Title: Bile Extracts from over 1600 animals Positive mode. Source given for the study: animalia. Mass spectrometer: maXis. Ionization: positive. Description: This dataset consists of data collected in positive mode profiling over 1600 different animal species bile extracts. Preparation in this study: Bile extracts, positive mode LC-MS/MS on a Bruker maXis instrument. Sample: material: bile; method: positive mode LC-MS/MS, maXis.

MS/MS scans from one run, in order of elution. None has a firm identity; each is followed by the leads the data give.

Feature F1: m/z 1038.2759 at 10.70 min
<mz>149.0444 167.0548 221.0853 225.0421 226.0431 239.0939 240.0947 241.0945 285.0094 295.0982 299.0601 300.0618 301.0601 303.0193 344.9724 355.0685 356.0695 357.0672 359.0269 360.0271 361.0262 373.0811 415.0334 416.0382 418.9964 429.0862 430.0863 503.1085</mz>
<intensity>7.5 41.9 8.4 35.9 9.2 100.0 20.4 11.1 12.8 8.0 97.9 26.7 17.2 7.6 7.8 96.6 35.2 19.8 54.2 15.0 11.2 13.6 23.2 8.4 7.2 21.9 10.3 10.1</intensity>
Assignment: Reads as siloxane background ion. A better scan would help confirm this. Confidence 0.93.

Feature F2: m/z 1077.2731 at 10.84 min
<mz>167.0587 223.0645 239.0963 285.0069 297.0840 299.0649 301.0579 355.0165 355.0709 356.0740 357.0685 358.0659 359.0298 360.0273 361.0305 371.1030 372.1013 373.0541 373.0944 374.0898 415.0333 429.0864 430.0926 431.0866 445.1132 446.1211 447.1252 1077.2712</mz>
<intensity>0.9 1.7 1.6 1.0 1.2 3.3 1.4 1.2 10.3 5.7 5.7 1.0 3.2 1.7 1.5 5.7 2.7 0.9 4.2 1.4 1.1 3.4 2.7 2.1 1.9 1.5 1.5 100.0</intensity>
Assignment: Reads as siloxane background ion. Confidence 0.95.

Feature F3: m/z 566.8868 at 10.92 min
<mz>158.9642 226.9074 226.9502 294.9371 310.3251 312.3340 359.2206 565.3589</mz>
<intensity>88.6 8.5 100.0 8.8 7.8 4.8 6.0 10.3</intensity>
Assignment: Reads as inorganic or metal-containing ion. Confidence 0.80.

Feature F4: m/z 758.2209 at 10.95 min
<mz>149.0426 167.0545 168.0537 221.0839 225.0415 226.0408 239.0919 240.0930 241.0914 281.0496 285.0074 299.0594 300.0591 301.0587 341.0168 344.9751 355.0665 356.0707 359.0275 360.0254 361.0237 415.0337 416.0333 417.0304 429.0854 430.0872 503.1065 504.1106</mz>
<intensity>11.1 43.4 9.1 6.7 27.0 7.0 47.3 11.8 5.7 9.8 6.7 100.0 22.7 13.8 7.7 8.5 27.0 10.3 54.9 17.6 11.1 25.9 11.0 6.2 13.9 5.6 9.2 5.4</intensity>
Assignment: Reads as siloxane background ion. Confidence 0.95.

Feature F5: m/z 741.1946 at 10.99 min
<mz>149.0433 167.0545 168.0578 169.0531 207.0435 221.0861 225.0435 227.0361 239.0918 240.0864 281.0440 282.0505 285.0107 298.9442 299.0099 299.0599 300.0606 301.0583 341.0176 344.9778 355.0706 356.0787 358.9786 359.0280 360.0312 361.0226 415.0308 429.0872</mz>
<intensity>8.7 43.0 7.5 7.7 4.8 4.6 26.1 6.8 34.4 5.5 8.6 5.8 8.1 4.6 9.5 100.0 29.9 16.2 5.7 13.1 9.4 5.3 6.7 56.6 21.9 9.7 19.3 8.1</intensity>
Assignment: Reads as siloxane background ion. Confidence 0.95.

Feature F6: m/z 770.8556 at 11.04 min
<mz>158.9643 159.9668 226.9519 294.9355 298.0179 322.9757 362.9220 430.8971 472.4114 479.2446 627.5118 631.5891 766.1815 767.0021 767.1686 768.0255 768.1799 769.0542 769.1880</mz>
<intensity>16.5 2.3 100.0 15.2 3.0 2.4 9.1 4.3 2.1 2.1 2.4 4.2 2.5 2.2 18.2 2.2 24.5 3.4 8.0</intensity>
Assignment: Reads as salt cluster ion (C11H7O18F6Na10+). Confidence 0.90.

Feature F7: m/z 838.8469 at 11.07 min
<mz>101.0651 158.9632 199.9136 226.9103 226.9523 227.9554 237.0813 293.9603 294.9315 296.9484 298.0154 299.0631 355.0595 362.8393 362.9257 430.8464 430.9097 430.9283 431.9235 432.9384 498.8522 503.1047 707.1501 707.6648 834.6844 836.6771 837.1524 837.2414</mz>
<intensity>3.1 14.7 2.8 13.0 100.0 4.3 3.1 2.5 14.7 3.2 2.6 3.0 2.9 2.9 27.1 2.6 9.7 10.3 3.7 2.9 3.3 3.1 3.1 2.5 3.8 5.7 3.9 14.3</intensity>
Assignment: Reads as salt cluster ion (C12H8O20F6Na11+). Confidence 0.89.

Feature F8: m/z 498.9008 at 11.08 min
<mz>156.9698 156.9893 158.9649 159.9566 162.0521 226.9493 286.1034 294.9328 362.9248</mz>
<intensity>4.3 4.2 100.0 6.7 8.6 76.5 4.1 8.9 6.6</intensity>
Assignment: Reads as inorganic or metal-containing ion. Confidence 0.80.

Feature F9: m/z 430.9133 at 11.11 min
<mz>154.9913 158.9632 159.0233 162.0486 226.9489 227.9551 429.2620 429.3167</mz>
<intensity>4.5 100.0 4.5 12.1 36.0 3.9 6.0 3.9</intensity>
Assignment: Reads as salt cluster ion (C6O6F9Na4+). Confidence 0.95.

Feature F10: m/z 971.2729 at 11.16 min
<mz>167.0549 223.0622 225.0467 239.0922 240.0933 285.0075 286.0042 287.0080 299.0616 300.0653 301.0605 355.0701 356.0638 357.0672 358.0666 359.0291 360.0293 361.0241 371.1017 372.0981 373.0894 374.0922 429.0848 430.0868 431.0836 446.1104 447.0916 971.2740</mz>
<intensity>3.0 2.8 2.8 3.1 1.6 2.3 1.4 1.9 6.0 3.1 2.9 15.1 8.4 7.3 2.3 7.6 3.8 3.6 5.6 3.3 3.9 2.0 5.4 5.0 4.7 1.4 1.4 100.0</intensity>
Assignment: Reads as siloxane background ion. Confidence 0.95.

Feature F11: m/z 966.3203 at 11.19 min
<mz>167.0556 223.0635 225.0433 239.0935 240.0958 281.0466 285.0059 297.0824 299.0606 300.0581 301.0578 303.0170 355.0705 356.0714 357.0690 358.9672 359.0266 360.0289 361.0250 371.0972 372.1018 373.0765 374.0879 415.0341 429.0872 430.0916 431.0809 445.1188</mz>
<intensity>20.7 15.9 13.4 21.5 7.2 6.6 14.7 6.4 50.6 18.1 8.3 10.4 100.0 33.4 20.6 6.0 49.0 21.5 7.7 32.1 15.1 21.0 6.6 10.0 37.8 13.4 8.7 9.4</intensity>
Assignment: Reads as siloxane background ion. Confidence 0.95.

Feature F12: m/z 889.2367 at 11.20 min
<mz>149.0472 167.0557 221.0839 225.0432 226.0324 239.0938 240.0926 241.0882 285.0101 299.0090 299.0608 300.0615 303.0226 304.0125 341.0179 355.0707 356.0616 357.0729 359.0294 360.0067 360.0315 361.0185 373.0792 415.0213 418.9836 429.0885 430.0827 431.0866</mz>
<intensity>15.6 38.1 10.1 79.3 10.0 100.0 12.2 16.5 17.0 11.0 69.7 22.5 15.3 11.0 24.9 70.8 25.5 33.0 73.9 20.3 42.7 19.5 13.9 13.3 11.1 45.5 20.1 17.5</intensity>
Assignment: Reads as siloxane background ion. Confidence 0.95.

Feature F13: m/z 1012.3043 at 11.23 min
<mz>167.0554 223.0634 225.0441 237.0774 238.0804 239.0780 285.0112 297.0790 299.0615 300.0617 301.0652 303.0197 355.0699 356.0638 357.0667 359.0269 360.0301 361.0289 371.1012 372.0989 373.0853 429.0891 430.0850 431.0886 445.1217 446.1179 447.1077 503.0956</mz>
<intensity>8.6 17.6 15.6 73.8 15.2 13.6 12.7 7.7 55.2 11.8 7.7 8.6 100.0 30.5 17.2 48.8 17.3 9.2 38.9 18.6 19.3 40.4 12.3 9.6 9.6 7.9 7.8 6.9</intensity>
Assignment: Reads as siloxane background ion. Confidence 0.95.

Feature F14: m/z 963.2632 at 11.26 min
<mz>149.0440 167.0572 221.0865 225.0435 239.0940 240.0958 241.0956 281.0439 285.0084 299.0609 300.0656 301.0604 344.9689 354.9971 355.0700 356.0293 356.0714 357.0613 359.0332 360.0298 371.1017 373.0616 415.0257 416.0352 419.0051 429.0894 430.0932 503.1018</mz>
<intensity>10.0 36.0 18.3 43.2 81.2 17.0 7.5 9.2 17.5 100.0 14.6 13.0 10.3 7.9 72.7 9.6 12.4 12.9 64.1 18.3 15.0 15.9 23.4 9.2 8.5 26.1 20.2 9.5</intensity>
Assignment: Reads as siloxane background ion. Confidence 0.95.

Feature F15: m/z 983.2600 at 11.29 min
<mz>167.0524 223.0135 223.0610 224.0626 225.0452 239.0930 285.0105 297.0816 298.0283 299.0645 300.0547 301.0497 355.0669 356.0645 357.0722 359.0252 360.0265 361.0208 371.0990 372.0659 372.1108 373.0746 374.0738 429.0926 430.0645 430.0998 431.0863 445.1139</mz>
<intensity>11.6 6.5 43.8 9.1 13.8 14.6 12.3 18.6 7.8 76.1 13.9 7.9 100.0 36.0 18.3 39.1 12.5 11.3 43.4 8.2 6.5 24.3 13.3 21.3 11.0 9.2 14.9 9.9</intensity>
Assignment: Reads as siloxane background ion. Confidence 0.95.

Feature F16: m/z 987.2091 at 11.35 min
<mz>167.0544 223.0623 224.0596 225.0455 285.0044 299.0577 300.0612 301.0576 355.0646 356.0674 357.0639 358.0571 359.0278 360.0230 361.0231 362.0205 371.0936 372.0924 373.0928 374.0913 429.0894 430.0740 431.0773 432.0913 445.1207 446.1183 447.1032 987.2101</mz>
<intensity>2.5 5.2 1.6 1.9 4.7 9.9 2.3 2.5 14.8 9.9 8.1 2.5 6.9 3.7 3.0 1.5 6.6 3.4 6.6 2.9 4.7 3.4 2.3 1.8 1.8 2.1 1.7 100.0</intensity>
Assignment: Reads as siloxane background ion. Confidence 0.95.

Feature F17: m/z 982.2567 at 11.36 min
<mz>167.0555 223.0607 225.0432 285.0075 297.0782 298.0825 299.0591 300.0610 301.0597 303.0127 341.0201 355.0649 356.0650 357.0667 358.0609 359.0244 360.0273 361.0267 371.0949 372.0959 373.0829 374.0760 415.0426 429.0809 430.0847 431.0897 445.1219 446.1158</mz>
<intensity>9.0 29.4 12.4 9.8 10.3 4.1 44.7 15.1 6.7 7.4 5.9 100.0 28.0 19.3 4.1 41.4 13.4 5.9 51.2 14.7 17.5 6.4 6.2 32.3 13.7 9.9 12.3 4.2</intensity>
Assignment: Reads as siloxane background ion. Confidence 0.95.

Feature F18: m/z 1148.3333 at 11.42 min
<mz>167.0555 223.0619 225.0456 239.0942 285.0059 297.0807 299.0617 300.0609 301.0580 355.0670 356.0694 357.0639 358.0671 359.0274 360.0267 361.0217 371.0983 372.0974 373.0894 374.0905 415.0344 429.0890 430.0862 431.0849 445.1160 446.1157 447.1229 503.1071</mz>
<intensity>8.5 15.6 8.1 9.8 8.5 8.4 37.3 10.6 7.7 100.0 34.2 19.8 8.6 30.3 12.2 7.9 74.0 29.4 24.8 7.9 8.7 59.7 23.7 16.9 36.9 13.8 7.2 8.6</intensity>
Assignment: Reads as siloxane background ion. Confidence 0.95.

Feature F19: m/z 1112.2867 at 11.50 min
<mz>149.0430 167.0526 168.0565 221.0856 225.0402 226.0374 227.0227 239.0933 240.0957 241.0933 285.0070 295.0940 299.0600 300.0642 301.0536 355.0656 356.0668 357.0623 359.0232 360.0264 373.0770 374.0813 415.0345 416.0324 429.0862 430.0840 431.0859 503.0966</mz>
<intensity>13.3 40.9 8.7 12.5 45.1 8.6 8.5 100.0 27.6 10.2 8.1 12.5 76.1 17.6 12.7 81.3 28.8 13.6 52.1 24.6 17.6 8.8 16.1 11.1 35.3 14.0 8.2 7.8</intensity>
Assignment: Reads as siloxane background ion. Confidence 0.95.
